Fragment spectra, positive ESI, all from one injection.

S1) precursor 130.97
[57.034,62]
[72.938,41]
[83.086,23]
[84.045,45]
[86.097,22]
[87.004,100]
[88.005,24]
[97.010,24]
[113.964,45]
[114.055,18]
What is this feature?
No annotation. RT 129 s.

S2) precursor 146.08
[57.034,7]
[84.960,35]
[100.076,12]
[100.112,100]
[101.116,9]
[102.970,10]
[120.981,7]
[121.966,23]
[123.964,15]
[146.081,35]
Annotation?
Fragments with one fitting formula: 100.076 C5H10NO+. RT 129 s.

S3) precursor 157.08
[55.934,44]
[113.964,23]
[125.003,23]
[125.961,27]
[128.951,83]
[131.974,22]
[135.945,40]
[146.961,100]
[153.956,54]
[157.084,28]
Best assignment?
Unassigned. RT 129 s.

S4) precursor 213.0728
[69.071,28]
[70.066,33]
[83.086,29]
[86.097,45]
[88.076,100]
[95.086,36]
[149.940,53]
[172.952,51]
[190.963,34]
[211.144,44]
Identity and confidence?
Fragments with one fitting formula: 83.086 C6H11+, 69.071 C5H9+. RT 130 s.

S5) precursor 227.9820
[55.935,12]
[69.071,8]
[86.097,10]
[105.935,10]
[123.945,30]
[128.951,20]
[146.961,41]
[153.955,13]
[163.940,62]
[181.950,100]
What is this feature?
Reads as inorganic or metal-containing ion. RT 130 s.

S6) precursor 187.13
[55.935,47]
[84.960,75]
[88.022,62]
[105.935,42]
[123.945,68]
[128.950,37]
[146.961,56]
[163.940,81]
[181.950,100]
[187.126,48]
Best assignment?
Unassigned. RT 130 s.

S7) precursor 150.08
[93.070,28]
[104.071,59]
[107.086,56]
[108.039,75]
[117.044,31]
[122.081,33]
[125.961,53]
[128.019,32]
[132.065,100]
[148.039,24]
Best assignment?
Fragments with one fitting formula: 93.070 C7H9+. RT 132 s.

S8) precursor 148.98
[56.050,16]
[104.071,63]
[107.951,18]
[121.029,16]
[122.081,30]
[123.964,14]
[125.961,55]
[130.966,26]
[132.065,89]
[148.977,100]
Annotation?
No confident match or formula. RT 132 s.

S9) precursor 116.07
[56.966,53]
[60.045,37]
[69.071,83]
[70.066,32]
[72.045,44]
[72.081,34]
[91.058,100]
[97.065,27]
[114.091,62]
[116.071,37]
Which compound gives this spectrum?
Fragments with one fitting formula: 72.081 C4H10N+, 72.045 C3H6NO+, 70.066 C4H8N+, 69.071 C5H9+, 60.045 C2H6NO+. Commonly read as 70.066 (proline immonium), though other structures fit. RT 132 s.

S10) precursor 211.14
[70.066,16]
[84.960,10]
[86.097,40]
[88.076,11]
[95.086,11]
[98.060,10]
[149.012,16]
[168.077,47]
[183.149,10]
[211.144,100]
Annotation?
Not annotated. RT 132 s.

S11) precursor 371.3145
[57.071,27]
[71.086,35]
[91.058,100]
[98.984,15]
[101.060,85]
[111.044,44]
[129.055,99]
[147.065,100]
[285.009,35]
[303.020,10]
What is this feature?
Fragments with one fitting formula: 129.055 C6H9O3+, 111.044 C6H7O2+, 101.060 C5H9O2+, 71.086 C5H11+. RT 133 s.

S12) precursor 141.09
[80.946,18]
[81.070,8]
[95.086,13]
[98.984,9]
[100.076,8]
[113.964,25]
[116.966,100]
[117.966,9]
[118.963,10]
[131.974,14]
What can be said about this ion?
Fragments with one fitting formula: 100.076 C5H10NO+, 95.086 C7H11+, 81.070 C6H9+. RT 133 s.

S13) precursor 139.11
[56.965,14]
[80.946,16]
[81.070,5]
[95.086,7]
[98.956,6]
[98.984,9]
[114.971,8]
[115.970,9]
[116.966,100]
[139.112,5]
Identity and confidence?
Fragments with one fitting formula: 95.086 C7H11+, 81.070 C6H9+. RT 133 s.

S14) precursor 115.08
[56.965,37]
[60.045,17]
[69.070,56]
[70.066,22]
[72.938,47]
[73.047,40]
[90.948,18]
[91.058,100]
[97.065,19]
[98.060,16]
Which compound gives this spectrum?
No confident match or formula. RT 134 s.

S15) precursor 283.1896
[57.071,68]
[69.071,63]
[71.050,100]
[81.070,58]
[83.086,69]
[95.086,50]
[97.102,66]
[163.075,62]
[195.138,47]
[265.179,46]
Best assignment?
Fragments with one fitting formula: 97.102 C7H13+, 95.086 C7H11+, 83.086 C6H11+, 81.070 C6H9+, 71.050 C4H7O+, 69.071 C5H9+. RT 134 s.

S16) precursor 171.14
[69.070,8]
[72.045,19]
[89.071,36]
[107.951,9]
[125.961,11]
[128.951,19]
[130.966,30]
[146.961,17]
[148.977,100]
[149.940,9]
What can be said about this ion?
Fragments with one fitting formula: 69.070 C5H9+. RT 135 s.

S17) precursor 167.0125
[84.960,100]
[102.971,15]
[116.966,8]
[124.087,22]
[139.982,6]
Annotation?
Reads as inorganic or metal-containing ion. RT 135 s.

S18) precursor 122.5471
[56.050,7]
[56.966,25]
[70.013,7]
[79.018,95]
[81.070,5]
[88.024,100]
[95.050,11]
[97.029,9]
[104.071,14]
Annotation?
Unassigned. RT 135 s.

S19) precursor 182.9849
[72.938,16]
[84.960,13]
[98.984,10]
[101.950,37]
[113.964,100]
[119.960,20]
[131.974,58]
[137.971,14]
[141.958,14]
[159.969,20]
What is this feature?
Reads as inorganic or metal-containing ion. RT 136 s.

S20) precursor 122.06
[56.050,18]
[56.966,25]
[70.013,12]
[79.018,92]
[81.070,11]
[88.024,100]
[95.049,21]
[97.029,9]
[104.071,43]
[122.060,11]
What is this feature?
Fragments with one fitting formula: 95.049 C6H7O+, 79.018 C5H3O+. RT 136 s.

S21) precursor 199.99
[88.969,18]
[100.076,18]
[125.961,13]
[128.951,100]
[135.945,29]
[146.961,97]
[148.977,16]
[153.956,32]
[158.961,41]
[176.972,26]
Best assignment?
Reads as inorganic or metal-containing ion. RT 137 s.

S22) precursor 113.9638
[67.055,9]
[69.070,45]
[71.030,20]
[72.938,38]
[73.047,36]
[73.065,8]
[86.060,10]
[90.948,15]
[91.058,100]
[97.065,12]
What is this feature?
Not annotated. RT 137 s.

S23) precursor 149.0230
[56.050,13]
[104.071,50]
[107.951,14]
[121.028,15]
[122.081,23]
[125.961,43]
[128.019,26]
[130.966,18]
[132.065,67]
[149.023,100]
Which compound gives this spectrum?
Unassigned. RT 137 s.

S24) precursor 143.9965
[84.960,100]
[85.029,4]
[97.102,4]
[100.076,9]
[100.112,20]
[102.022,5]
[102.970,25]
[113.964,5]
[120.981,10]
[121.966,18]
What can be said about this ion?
No confident match or formula. RT 138 s.

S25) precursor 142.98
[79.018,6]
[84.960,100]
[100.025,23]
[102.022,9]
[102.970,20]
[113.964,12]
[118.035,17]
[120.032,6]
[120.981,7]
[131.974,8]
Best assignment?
Reads as calcium adduct ion (CaC7H3O+). RT 139 s.

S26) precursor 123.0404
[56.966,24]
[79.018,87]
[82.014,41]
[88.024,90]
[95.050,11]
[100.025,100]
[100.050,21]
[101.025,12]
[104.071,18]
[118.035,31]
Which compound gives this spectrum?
No confident match or formula. RT 140 s.

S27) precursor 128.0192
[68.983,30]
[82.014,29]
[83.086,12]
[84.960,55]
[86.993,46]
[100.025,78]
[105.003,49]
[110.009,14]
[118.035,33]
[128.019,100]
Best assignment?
Reads as magnesium adduct ion (MgC3H6NO3+). RT 140 s.

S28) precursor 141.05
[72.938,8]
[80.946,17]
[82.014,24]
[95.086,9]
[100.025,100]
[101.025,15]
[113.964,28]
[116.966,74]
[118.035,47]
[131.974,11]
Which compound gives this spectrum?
Unassigned. RT 140 s.

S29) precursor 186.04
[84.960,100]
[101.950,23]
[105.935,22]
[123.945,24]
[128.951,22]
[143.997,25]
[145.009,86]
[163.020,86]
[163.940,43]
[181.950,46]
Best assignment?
Reads as inorganic or metal-containing ion. RT 142 s.

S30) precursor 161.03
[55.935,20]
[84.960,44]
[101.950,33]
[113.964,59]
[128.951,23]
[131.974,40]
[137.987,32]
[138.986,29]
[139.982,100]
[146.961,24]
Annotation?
Reads as inorganic or metal-containing ion. RT 142 s.

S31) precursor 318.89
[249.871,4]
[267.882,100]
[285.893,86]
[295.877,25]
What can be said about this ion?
Reads as inorganic or metal-containing ion. RT 144 s.

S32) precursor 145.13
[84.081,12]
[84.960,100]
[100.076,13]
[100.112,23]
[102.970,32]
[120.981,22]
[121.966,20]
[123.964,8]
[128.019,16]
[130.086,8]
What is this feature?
Not annotated. RT 145 s.

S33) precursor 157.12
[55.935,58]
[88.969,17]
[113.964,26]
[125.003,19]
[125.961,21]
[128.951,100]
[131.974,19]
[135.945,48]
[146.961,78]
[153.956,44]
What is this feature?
Unassigned. RT 145 s.

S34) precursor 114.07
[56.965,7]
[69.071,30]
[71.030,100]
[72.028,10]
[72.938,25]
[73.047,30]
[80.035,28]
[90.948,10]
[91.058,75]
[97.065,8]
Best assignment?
Fragments with one fitting formula: 69.071 C5H9+. RT 147 s.

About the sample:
Species: Nostoc punctiforme
Acquired on: Q Exactive
Preparation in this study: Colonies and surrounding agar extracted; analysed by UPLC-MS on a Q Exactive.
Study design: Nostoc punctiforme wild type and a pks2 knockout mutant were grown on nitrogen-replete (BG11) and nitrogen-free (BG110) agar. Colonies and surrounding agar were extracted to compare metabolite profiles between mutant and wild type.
Medium: BG11 agar (with nitrogen)
Strain: ATCC 29133 (PCC 73102)
Genotype: pks2 knockout
Extract: colony and surrounding agar
Title: Nostoc punctiforme ATCC 29133
